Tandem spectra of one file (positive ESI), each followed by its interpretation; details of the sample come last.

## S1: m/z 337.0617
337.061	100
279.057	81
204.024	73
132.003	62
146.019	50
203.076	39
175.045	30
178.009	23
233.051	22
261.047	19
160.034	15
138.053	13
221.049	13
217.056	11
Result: Ranked ion formulas (unconfirmed): C9H13N4O10+ (score 0.13, explains 85%). Eluted at 16 s.

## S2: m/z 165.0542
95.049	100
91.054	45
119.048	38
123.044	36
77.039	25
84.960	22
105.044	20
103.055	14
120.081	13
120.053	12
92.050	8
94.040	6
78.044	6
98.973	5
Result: Ranked ion formulas (unconfirmed): C9H9O3+ (score 0.96, explains 57%). If C9H9O3+: peaks explained: 123.044 C7H7O2+, 119.048 C8H7O+, 103.055 C8H7+, 95.049 C6H7O+, 91.054 C7H7+, 77.039 C6H5+. Precursor loses C2H2O to 123.044, CH2O2 to 119.048, C2H2O3 to 91.054. Eluted at 21 s.

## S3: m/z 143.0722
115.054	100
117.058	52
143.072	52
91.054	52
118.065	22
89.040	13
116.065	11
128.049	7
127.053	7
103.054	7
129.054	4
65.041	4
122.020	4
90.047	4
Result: Precursor loses 3 H2O to 89.040. Low-mass fragments fit 128.049 C9H6N+, 127.053 C10H7+, 115.054 C9H7+, 103.054 C8H7+, 91.054 C7H7+. Eluted at 61 s.

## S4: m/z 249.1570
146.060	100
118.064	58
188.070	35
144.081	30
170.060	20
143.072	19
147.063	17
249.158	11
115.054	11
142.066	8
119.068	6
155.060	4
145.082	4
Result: Composition C12H22N2NaO2+; not identified further. This ion alone may not settle the call. Some main peaks are unassigned, so the spectrum may be mixed. Eluted at 89 s.

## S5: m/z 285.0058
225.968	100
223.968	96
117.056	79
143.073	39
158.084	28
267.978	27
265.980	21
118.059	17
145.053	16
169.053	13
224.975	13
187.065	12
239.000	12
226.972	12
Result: Likely metal adduct ion. Eluted at 207 s.

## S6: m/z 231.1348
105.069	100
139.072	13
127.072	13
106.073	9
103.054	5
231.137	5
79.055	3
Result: [M+H]+ of C11H14N6; best candidate, uncertain: 2-N-[(2-methylphenyl)methyl]-1,3,5-triazine-2,4,6-triamine, Cc1ccccc1CNc1nc(N)nc(N)n1. Likely class: Benzene and substituted derivatives. Eluted at 215 s.
Possible structures for C11H14N6 [M+H]+ (probability): 2-N-[(2-methylphenyl)methyl]-1,3,5-triazine-2,4,6-triamine, Cc1ccccc1CNc1nc(N)nc(N)n1 50% | 2-N-[(4-methylphenyl)methyl]-1,3,5-triazine-2,4,6-triamine, Cc1ccc(CNc2nc(N)nc(N)n2)cc1 4% | other 46%

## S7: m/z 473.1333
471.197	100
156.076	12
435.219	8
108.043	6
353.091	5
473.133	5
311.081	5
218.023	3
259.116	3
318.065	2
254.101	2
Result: Likely formula C18H24N4O9S ([M+H]+, ion C18H25N4O9S+). Some main peaks are unassigned, so the spectrum may be mixed. Eluted at 224 s.

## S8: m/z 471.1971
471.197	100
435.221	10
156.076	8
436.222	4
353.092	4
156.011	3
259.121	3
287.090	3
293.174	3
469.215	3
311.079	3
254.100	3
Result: Precursor loses HCl to 435.221. Low-mass fragments fit 156.076 C6H10N3O2+. Eluted at 226 s.

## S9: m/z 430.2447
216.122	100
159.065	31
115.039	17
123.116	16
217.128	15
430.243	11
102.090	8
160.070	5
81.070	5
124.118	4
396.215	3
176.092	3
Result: Likely COC(=O)CCC(=O)OCCN1C(C)(C)CC(OC(=O)CCC(=O)OC)CC1(C)C (C21H35NO8, [M+H]+). Likely class: Carboxylic acids and derivatives. Eluted at 236 s.
Possible structures for C21H35NO8 [M+H]+ (probability): COC(=O)CCC(=O)OCCN1C(C)(C)CC(OC(=O)CCC(=O)OC)CC1(C)C 78% | other 22%
Annotated peaks: m/z 81.070 C6H9+ | m/z 102.090 C5H12NO+ | m/z 115.039 C5H7O3+ | m/z 123.116 C9H15+ | m/z 159.065 C7H11O4+ | m/z 216.122 C10H18NO4+ | m/z 430.243 C21H36NO8+ precursor

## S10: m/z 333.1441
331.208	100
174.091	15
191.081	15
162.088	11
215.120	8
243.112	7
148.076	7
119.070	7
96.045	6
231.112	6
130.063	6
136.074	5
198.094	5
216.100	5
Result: Probably not a sample metabolite as such: calcium adduct ion, CaC11H25N4O5+. Eluted at 256 s.

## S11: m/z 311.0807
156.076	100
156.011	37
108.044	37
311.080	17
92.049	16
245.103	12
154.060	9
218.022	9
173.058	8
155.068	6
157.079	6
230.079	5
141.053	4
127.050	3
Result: Likely Sulfadimethoxine, COc1cc(NS(=O)(=O)c2ccc(N)cc2)nc(OC)n1 (C12H14N4O4S, [M+H]+). Likely class: Benzene and substituted derivatives. Eluted at 262 s.
Possible structures for C12H14N4O4S [M+H]+ (probability): Sulfadimethoxine, COc1cc(NS(=O)(=O)c2ccc(N)cc2)nc(OC)n1 79% | sulphamoprine, COc1cc(OC)nc(NS(=O)(=O)c2ccc(N)cc2)n1 9% | Sulfadoxine, COc1ncnc(NS(=O)(=O)c2ccc(N)cc2)c1OC 5% | other 7%
Annotated peaks: m/z 92.049 C6H6N+ | m/z 108.044 C6H6NO+ | m/z 154.060 C6H8N3O2+ (loss of C6H7NO2S) | m/z 156.011 C6H6NO2S+ (loss of C6H9N3O2) | m/z 156.076 C6H10N3O2+ (loss of C6H5NO2S) | m/z 218.022 C6H8N3O4S+ (loss of C6H7N) | m/z 245.103 C12H13N4O2+ (loss of H2O2S) | m/z 311.080 C12H15N4O4S+ precursor

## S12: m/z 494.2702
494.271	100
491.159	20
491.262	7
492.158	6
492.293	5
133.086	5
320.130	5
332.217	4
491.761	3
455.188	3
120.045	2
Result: Precursor loses C6H10O5 to 332.217. Low-mass fragments fit 133.086 C6H13O3+. Eluted at 263 s.

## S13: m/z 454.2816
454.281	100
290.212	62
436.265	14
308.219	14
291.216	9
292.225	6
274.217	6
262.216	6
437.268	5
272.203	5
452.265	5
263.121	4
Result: Likely formula C24H39NO7 ([M+H]+, ion C24H40NO7+). Eluted at 268 s.
Annotated peaks: m/z 262.216 C17H28NO+ (loss of C7H12O6) | m/z 274.217 C18H28NO+ (loss of C6H12O6) | m/z 290.212 C18H28NO2+ (loss of C6H12O5) | m/z 454.281 C24H40NO7+ precursor

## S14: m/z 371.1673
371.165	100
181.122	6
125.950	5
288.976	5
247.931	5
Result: Ion formula probably C16H28NaO8+. A better scan would help confirm this. Eluted at 272 s.

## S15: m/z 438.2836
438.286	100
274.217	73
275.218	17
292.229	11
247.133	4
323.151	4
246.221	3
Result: Ion formula probably C24H40NO6+. Eluted at 279 s.
Annotated peaks: m/z 246.221 C17H28N+ (loss of C7H12O6) | m/z 247.133 C15H19O3+ (loss of C9H21NO3) | m/z 274.217 C18H28NO+ (loss of C6H12O5) | m/z 438.286 C24H40NO6+ precursor

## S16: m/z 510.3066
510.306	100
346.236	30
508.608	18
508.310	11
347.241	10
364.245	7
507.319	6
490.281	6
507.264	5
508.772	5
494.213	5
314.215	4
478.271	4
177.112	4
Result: Ion formula probably C27H44NO8+. A better scan would help confirm this. Eluted at 279 s.

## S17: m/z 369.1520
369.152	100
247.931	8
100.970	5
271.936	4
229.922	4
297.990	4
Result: Composition C16H26NaO8+; not identified further. This ion alone may not settle the call. Eluted at 282 s.

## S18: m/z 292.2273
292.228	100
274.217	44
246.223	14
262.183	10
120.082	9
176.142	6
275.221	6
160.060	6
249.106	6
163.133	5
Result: Composition C18H30NO2+; not identified further. A better scan would help confirm this. Eluted at 286 s.

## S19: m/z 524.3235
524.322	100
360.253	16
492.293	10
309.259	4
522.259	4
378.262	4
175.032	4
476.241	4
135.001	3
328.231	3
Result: Likely formula C28H45NO8 ([M+H]+, ion C28H46NO8+). A better scan would help confirm this. Eluted at 296 s.
Annotated peaks: m/z 360.253 C22H34NO3+ (loss of C6H12O5) | m/z 378.262 C22H36NO4+ (loss of C6H10O4) | m/z 492.293 C27H42NO7+ (loss of CH4O) | m/z 524.322 C28H46NO8+ precursor

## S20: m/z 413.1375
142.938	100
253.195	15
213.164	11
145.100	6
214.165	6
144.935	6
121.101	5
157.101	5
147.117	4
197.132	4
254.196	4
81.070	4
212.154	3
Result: Low-mass fragments fit 157.101 C12H13+, 145.100 C11H13+, 121.101 C9H13+. Eluted at 300 s.

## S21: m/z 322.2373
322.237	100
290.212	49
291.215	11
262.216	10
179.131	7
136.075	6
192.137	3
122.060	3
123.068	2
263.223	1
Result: [M+H]+ of C19H31NO3; a weak lead is methyl 12-(5-hydroxy-6-methyl-2-pyridinyl)dodecanoate, COC(=O)CCCCCCCCCCCc1ccc(O)c(C)n1 or something close to it. Eluted at 317 s.
Possible structures for C19H31NO3 [M+H]+ (probability): methyl 12-(5-hydroxy-6-methyl-2-pyridinyl)dodecanoate, COC(=O)CCCCCCCCCCCc1ccc(O)c(C)n1 27% | other 73%
Annotated peaks: m/z 122.060 C7H8NO+ | m/z 136.075 C8H10NO+ (loss of C11H22O2) | m/z 179.131 C11H17NO+• | m/z 262.216 C17H28NO+ (loss of C2H4O2) | m/z 290.212 C18H28NO2+ (loss of CH4O) | m/z 322.237 C19H32NO3+ precursor

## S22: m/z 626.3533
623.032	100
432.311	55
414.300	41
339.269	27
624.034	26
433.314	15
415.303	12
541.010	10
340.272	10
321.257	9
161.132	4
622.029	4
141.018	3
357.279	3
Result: Likely formula C32H51NO11 ([M+H]+, ion C32H52NO11+). Eluted at 319 s.

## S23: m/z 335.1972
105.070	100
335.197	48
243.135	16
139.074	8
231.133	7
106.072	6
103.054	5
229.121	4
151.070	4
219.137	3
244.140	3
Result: Ion formula probably C19H23N6+. The call may need more than this one scan. Eluted at 325 s.
Annotated peaks: m/z 103.054 C8H7+ | m/z 105.070 C8H9+ | m/z 243.135 C12H15N6+ (loss of C7H8) | m/z 335.197 C19H23N6+ precursor

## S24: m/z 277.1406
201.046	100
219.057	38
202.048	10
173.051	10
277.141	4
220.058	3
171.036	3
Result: Composition C14H22NaO4+; not identified further. This ion alone may not settle the call. Some main peaks are unassigned, so the spectrum may be mixed. Eluted at 332 s.

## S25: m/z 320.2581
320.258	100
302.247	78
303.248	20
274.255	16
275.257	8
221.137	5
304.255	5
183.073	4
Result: Ranked ion formulas (unconfirmed): C20H34NO2+ (score 0.82, explains 33%). Top candidate: [M+H]+ of C20H33NO2. Precursor loses H2O to 302.247. Eluted at 341 s.

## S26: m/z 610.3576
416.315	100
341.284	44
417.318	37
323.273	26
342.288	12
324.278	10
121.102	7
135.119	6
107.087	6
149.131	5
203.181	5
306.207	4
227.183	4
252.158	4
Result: [M+H]+ of C32H51NO10; a weak lead is CC(CCC(=O)NCC(=O)O)C1CCC2C3CCC4CC(OC5OC(C(=O)O)C(O)C(O)C5O)CCC4(C)C3CCC12C or something close to it. Likely class: Steroids and steroid derivatives. Eluted at 342 s.
Possible structures for C32H51NO10 [M+H]+ (probability): CC(CCC(=O)NCC(=O)O)C1CCC2C3CCC4CC(OC5OC(C(=O)O)C(O)C(O)C5O)CCC4(C)C3CCC12C 58% | other 42%
Annotated peaks: m/z 121.102 C9H13+ | m/z 149.131 C11H17+ | m/z 252.158 C14H22NO3+ | m/z 306.207 C18H28NO3+ | m/z 323.273 C24H35+ | m/z 341.284 C24H37O+ | m/z 416.315 C26H42NO3+ (loss of C6H10O7)

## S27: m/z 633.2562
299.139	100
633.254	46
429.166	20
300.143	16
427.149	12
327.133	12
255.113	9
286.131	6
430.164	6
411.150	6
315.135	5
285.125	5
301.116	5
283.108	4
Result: Ion formula probably C33H37N4O9+. Eluted at 346 s.
Annotated peaks: m/z 255.113 C15H15N2O2+ | m/z 299.139 C17H19N2O3+ | m/z 327.133 C18H19N2O4+ | m/z 411.150 C17H23N4O8+ | m/z 427.149 C22H23N2O7+ | m/z 429.166 C22H25N2O7+ | m/z 430.164 C26H24NO5+ | m/z 633.254 C33H37N4O9+ precursor

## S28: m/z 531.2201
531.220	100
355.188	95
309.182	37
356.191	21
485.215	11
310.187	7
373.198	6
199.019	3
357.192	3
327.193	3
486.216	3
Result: Likely formula C26H36O10 ([M+Na]+, ion C26H36NaO10+). Eluted at 357 s.
Annotated peaks: m/z 309.182 C19H26NaO2+ | m/z 355.188 C20H28NaO4+ (loss of C6H8O6) | m/z 373.198 C20H30NaO5+ (loss of C6H6O5) | m/z 485.215 C25H34NaO8+ (loss of CH2O2) | m/z 531.220 C26H36NaO10+ precursor

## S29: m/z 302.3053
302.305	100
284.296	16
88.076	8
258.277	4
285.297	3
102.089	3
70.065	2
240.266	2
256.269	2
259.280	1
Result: Composition C18H40NO2+; not identified further. A better scan would help confirm this. Eluted at 383 s.

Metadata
Organism or sample type: Homo sapiens
MS platform: maXis
Preparation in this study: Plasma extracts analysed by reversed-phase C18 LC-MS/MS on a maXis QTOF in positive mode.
Material: blood plasma
Method: C18 reversed phase, positive mode, maXis QTOF
Project: ONR - Human-Plasma - QTOF
MassIVE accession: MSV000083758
